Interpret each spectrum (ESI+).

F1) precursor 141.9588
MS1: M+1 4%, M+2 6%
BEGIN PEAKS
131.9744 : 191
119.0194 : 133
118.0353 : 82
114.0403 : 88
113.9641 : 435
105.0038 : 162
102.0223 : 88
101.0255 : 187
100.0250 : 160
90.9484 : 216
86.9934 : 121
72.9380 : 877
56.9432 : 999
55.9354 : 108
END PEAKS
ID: Reads as inorganic or metal-containing ion. Confidence 0.80. Elutes at 1.1 min. Energy setting: 60.

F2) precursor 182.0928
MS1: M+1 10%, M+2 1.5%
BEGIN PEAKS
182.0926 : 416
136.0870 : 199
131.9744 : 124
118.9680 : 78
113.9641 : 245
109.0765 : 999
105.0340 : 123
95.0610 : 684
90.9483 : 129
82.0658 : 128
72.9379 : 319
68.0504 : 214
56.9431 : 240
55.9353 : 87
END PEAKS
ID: Losses from the precursor: CH2O2 to 136.0870. Main product ions: 109.0765 C6H9N2+, 95.0610 C5H7N2+. Likely formula C8H11N3O2 ([M+H]+, ion C8H12N3O2+). Class: Carboxylic acids and derivatives. Confidence 0.89. Elutes at 1.2 min. Energy setting: 60.
Structure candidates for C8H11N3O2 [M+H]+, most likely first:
- CC1NC(C(=O)O)Cc2[nH]cnc21, p=0.13
- Cn1cnc2c1CC(C(=O)O)NC2, p=0.04
- none of these, p=0.83

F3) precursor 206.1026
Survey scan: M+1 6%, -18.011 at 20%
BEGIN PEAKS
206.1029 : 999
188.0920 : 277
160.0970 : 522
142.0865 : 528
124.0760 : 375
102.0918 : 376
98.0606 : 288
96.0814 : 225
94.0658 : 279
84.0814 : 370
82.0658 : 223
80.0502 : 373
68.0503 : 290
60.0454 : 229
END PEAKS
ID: Losses from the precursor: H2O to 188.0920, CH2O2 to 160.0970, CH2O2 + H2O to 142.0865, C6H10O4 to 60.0454. Fragments: 160.0970 C7H14NO3+, 142.0865 C7H12NO2+. Likely formula C8H15NO5 ([M+H]+, ion C8H16NO5+). Confidence 0.87. Elutes at 1.3 min. Energy setting: 60.

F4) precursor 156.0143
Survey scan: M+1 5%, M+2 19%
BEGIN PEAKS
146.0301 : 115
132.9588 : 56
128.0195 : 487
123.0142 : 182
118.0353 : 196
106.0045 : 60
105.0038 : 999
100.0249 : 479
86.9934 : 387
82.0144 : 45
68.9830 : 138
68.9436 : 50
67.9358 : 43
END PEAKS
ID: Likely magnesium adduct ion: MgC4H6NO4+. Confidence 0.90. Elutes at 1.0 min. Energy setting: 60.

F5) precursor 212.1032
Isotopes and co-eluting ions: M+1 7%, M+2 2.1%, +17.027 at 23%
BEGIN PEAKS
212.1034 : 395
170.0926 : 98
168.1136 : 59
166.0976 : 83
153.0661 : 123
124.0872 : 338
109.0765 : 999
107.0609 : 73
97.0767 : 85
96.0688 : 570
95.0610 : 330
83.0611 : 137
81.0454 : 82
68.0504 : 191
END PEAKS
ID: Losses from the precursor: C5H7NO3 to 83.0611. Fragments: 124.0872 C6H10N3+, 109.0765 C6H9N2+. [M+H]+ of C9H13N3O3, probably N-Acetyl-3-methylhistidine, CC(=O)NC(Cc1cncn1C)C(=O)O. Class: Carboxylic acids and derivatives. Confidence 0.78. Elutes at 1.5 min. Energy setting: 60.
Structure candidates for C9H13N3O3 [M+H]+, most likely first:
- N-Acetyl-3-methylhistidine, CC(=O)NC(Cc1cncn1C)C(=O)O, p=0.78
- N-Acetyl-1-methyl-histidine, CC(=O)NC(Cc1cn(C)cn1)C(=O)O, p=0.03
- none of these, p=0.19

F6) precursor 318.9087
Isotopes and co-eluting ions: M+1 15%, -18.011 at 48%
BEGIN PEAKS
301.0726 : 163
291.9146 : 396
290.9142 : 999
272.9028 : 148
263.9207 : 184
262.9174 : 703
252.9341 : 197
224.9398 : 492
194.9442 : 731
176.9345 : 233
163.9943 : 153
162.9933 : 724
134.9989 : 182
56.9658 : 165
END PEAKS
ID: Reads as inorganic or metal-containing ion. Confidence 0.80. Elutes at 1.1 min. Energy setting: 60.

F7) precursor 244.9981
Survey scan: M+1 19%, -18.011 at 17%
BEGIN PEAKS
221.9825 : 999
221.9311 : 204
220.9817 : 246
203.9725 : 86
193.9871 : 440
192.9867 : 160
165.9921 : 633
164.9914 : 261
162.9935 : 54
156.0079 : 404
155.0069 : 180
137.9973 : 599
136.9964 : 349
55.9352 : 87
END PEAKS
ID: Reads as inorganic or metal-containing ion. This scan alone may not settle the call. Confidence 0.78. Elutes at 1.1 min. Energy setting: 60.

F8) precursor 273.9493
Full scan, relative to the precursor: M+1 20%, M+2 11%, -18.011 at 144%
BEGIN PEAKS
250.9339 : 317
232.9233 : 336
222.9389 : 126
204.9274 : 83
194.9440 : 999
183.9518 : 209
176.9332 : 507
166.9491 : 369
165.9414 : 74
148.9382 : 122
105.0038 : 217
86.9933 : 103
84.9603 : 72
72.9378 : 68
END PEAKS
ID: Reads as inorganic or metal-containing ion. Confidence 0.80. Elutes at 1.1 min. Energy setting: 60.

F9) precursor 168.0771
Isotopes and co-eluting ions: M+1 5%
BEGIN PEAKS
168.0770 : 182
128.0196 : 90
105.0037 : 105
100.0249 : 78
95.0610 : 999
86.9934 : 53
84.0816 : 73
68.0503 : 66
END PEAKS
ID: Main product ions: 95.0610 C5H7N2+, 84.0816 C5H10N+. [M+H]+ of C7H9N3O2, probably Spinacine, O=C(O)C1Cc2[nH]cnc2CN1. Class: Carboxylic acids and derivatives. Confidence 0.83. Elutes at 1.2 min. Energy setting: 60.
Structure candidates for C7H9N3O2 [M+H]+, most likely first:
- Spinacine, O=C(O)C1Cc2[nH]cnc2CN1, p=0.83
- 1,2,3,5-tetrahydropyrazolo[1,5-a]pyrazine-2-carboxylic acid, O=C(O)C1CC2=CNC=CN2N1, p=0.03
- none of these, p=0.14

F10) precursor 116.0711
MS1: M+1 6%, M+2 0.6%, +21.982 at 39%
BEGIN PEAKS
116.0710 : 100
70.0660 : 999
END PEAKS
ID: Losses from the precursor: CH2O2 to 70.0660. Likely Proline, O=C(O)C1CCCN1 or a close isomer (C5H9NO2, [M+H]+). Class: Carboxylic acids and derivatives. Confidence 0.85. Elutes at 1.5 min. Energy setting: 60.
Structure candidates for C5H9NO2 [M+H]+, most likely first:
- Proline, O=C(O)C1CCCN1, p=0.46
- none of these, p=0.54

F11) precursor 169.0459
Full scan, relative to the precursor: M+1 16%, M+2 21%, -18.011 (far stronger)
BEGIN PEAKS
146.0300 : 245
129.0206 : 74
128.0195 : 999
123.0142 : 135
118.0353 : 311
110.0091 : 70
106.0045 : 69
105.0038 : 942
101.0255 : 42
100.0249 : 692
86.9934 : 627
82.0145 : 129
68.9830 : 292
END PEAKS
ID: Likely magnesium adduct ion: MgC5H9N2O3+. Confidence 0.85. Elutes at 1.0 min. Energy setting: 60.

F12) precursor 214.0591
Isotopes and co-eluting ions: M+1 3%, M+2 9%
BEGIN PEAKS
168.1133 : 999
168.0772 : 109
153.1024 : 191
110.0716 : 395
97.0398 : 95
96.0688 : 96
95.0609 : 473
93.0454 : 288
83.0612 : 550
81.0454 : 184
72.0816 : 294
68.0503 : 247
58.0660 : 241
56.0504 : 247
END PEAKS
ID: Main product ions: 110.0716 C5H8N3+, 95.0609 C5H7N2+, 83.0612 C4H7N2+. Ion formula probably C6H13KN3O3+. Confidence 0.71. Elutes at 1.3 min. Energy setting: 60.
Structure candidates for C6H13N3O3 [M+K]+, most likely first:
- Citrulline, NC(=O)NCCCC(N)C(=O)O, p=0.43
- none of these, p=0.57

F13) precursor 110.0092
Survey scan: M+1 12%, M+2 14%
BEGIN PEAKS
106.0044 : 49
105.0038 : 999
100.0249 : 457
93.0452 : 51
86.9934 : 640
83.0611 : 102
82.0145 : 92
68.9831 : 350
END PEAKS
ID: Likely magnesium adduct ion: MgC3H4NO2+. Confidence 0.96. Elutes at 1.2 min. Energy setting: 60.

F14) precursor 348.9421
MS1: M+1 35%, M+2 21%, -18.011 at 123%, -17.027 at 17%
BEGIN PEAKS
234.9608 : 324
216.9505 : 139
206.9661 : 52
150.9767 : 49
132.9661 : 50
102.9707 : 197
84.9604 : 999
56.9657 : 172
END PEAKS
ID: Reads as inorganic or metal-containing ion. Confidence 0.80. Elutes at 1.1 min. Energy setting: 60.

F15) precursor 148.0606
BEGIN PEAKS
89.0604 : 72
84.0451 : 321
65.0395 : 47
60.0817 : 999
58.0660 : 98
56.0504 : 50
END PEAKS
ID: Losses from the precursor: CH2O2 + H2O to 84.0451. Main product ions: 84.0451 C4H6NO+, 60.0817 C3H10N+, 58.0660 C3H8N+. [M+H]+ of C5H9NO4, probably glutamic acid, NC(CCC(=O)O)C(=O)O. Class: Carboxylic acids and derivatives. Confidence 0.88. The spectrum may be mixed. Elutes at 1.5 min. Energy setting: 60.
Structure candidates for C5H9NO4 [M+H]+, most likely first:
- glutamic acid, NC(CCC(=O)O)C(=O)O, p=0.88
- none of these, p=0.12

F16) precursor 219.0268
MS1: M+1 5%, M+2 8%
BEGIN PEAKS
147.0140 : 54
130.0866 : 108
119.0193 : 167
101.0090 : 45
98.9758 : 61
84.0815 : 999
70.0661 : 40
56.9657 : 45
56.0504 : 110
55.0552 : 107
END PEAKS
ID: No formula scored well. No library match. Elutes at 1.3 min. Energy setting: 60.

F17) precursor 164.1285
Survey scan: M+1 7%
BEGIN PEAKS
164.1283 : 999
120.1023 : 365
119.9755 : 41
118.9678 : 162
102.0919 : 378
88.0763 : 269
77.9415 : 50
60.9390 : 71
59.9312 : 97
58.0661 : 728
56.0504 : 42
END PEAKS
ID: Main product ions: 102.0919 C5H12NO+, 58.0661 C3H8N+. Tentatively tris(2-hydroxyethyl)-methylazanium, C[N+](CCO)(CCO)CCO (C7H18NO3, [M]+). Confidence 0.68. Elutes at 1.2 min. Energy setting: 60.
Structure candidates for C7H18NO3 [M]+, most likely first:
- tris(2-hydroxyethyl)-methylazanium, C[N+](CCO)(CCO)CCO, p=0.68
- none of these, p=0.32

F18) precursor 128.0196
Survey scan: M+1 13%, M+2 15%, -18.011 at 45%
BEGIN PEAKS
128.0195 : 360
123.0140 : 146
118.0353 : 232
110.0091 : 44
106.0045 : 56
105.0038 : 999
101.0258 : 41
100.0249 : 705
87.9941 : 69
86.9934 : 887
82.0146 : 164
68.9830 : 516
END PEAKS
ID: Likely magnesium adduct ion: MgC3H6NO3+. Confidence 0.73. Elutes at 1.1 min. Energy setting: 60.

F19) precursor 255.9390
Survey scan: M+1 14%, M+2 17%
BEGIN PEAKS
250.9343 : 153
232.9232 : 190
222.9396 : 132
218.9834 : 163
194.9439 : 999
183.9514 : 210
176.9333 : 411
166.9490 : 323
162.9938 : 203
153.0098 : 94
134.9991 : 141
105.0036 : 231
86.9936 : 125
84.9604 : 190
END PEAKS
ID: Reads as inorganic or metal-containing ion. Confidence 0.80. Elutes at 1.0 min. Energy setting: 60.

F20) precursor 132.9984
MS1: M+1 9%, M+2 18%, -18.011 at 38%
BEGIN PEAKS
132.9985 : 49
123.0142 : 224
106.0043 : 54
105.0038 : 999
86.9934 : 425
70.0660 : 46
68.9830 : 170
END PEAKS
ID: Likely magnesium adduct ion: MgC2H5O5+. Confidence 0.75. Elutes at 1.0 min. Energy setting: 60.

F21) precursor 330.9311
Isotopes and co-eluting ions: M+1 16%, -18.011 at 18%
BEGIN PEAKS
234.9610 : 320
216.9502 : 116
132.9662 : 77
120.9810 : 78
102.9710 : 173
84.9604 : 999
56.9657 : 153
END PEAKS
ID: Reads as inorganic or metal-containing ion. Confidence 0.80. Elutes at 1.1 min. Energy setting: 60.

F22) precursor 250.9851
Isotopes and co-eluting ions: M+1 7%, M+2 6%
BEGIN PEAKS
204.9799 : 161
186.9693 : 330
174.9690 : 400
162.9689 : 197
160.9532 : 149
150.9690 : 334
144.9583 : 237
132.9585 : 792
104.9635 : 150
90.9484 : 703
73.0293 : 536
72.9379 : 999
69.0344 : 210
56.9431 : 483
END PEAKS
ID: Reads as inorganic or metal-containing ion. Confidence 0.80. Elutes at 1.4 min. Energy setting: 60.

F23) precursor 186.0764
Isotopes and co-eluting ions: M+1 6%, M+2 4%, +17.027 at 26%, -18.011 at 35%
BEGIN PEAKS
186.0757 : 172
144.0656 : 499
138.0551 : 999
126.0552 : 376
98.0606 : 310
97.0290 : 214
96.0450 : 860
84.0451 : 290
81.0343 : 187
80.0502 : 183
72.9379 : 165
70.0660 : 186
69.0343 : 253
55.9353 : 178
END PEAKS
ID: Losses from the precursor: C2H2O to 144.0656, C2H4O2 to 126.0552. Fragment formulas: 138.0551 C7H8NO2+, 96.0450 C5H6NO+. Likely formula C8H15NO6 ([M+H-2H2O]+, ion C8H12NO4+). Confidence 0.74. Elutes at 1.4 min. Energy setting: 60.
Structure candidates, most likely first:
- N-acetylglucosamine, CC(=O)NC1C(O)OC(CO)C(O)C1O as [M+H-2H2O]+, p=0.27
- CC(=O)NC1C2OCC(O2)C(O)C1O as [M+H-H2O]+, p=0.17
- N-Acetyl-D-Mannosamine, CC(=O)NC(C=O)C(O)C(O)C(O)CO as [M+H-2H2O]+, p=0.13
- CC(=O)NC1=CC(O)C(CO)OC1O as [M+H-H2O]+, p=0.04
- none of these, p=0.39

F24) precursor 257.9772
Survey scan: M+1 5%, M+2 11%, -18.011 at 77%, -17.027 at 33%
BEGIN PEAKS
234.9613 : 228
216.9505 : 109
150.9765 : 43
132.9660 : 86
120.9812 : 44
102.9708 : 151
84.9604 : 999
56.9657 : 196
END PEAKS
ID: Reads as inorganic or metal-containing ion. Confidence 0.80. Elutes at 1.0 min. Energy setting: 60.

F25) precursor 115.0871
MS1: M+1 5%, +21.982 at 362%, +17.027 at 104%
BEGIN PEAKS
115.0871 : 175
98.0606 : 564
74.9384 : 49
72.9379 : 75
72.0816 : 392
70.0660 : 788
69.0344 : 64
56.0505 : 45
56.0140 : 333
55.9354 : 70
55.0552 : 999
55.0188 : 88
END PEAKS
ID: Losses from the precursor: NH3 to 98.0606, HNCO to 72.0816, CH3NO to 70.0660, C3H9N to 56.0140. Main product ions: 70.0660 C4H8N+, 55.0552 C4H7+. Tentatively 1,3-diazepan-2-one, O=C1NCCCCN1 (C5H10N2O, [M+H]+). Confidence 0.50. Elutes at 1.3 min. Energy setting: 60.
Structure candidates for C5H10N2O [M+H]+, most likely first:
- 1,3-diazepan-2-one, O=C1NCCCCN1, p=0.50
- pyrrolidine-1-carboxamide, NC(=O)N1CCCC1, p=0.09
- 4-isocyanatobutan-1-amine, NCCCCN=C=O, p=0.05
- none of these, p=0.36

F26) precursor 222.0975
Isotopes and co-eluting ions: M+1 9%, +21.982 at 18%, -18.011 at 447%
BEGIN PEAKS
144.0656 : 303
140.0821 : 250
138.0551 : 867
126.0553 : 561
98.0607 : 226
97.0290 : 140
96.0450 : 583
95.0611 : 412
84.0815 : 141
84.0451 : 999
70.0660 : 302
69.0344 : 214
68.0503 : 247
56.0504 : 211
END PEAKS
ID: [M+H]+ of C8H15NO6; a weak lead is N-acetylglucosamine, CC(=O)NC1C(O)OC(CO)C(O)C1O or something close to it. Class: Organooxygen compounds. Confidence 0.58. Elutes at 1.5 min. Energy setting: 60.
Structure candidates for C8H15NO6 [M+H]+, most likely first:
- N-acetylglucosamine, CC(=O)NC1C(O)OC(CO)C(O)C1O, p=0.19
- none of these, p=0.81

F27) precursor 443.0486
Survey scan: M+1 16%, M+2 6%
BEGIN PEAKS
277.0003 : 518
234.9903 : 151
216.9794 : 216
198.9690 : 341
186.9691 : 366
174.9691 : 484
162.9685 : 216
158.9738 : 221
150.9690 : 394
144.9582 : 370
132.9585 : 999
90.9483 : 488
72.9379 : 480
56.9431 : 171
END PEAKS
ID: Reads as inorganic or metal-containing ion. Confidence 0.80. Elutes at 1.5 min. Energy setting: 60.

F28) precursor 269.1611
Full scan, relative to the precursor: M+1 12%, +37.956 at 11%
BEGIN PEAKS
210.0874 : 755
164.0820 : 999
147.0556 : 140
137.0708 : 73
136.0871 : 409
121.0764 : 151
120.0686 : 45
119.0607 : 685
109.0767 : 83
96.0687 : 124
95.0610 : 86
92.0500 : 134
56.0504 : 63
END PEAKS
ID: Losses from the precursor: C3H9N to 210.0874. Assigned ions: 210.0874 C9H12N3O3+, 164.0820 C8H10N3O+, 147.0556 C8H7N2O+, 136.0871 C7H10N3+, 121.0764 C7H9N2+, 119.0607 C7H7N2+. Ion formula probably C12H21N4O3+. Confidence 0.62. Elutes at 1.2 min. Energy setting: 60.

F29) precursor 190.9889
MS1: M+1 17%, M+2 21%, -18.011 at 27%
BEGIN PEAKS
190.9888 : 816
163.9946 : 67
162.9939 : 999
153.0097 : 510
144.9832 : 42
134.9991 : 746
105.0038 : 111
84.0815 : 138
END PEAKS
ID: Losses from the precursor: CO to 162.9939. No formula scored well. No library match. Elutes at 1.1 min. Energy setting: 60.

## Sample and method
Mass spectrometer: Thermo Q Exactive Orbitrap
Preparation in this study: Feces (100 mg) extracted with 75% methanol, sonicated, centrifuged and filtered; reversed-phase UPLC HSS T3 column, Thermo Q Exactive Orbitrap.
Run type: pooled QC
Sample: chromatography: Reversed phase; ACQUITY UPLC HSS T3 (100 x 2.1mm, 1.8um); duration: 2 weeks; material: Feces
Data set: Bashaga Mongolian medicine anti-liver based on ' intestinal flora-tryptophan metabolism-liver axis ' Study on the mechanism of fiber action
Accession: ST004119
